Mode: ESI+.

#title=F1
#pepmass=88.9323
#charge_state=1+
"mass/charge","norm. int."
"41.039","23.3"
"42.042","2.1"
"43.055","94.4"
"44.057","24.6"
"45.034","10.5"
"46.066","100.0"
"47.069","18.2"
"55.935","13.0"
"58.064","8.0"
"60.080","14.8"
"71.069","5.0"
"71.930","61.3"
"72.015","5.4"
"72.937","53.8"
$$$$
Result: Probably not a sample metabolite as such: iron adduct ion, FeHO2+.

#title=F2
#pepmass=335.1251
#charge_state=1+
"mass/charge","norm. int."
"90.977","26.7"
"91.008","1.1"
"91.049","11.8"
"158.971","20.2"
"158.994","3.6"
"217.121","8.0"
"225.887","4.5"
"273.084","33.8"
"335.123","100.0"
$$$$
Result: Ion formula probably C19H20NaO4+.

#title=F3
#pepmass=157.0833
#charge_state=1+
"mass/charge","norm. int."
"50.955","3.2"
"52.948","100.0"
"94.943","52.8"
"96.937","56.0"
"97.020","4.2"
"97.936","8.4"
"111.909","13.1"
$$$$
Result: Likely inorganic or metal-containing ion.

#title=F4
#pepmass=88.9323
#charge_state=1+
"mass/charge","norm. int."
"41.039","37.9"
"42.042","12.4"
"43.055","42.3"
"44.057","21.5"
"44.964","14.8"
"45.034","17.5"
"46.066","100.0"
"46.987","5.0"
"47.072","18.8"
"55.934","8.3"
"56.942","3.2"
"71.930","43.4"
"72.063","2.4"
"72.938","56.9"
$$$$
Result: Probably not a sample metabolite as such: iron adduct ion, FeHO2+.

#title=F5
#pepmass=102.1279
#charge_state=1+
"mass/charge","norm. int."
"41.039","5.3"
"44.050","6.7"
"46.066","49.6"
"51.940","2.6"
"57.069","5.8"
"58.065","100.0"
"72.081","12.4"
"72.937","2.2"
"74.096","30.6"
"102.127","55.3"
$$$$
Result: Likely Triethylamine, CCN(CC)CC (C6H15N, [M+H]+).
Assigned peaks: 41.039 C3H5+ (loss of C3H11N); 44.050 C2H6N+ (loss of C4H10); 46.066 C2H8N+ (loss of C4H8); 57.069 C4H9+ (loss of C2H7N); 58.065 C3H8N+ (loss of C3H8); 72.081 C4H10N+ (loss of C2H6); 74.096 C4H12N+ (loss of C2H4); 102.127 C6H16N+ (precursor)
Possible structures for C6H15N [M+H]+ (probability): 0.80 Triethylamine, CCN(CC)CC; 0.20 other

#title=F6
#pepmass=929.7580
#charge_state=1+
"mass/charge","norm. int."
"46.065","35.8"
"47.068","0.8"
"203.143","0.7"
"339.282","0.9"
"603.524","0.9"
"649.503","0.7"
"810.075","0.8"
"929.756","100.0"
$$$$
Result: Composition C59H102NaO6+; not identified further. This ion alone may not settle the call.

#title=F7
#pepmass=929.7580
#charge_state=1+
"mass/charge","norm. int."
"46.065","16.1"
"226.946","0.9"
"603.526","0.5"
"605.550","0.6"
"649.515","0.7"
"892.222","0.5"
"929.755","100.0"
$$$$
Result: Ion formula probably C61H101O6+.

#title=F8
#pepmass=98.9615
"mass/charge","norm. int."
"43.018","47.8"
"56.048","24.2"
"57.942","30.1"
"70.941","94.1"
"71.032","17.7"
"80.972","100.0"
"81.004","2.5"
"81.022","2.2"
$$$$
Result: Likely inorganic or metal-containing ion.

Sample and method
Organism or sample type: Homo sapiens
Instrument: 6545 Q-TOF LC/MS
Project: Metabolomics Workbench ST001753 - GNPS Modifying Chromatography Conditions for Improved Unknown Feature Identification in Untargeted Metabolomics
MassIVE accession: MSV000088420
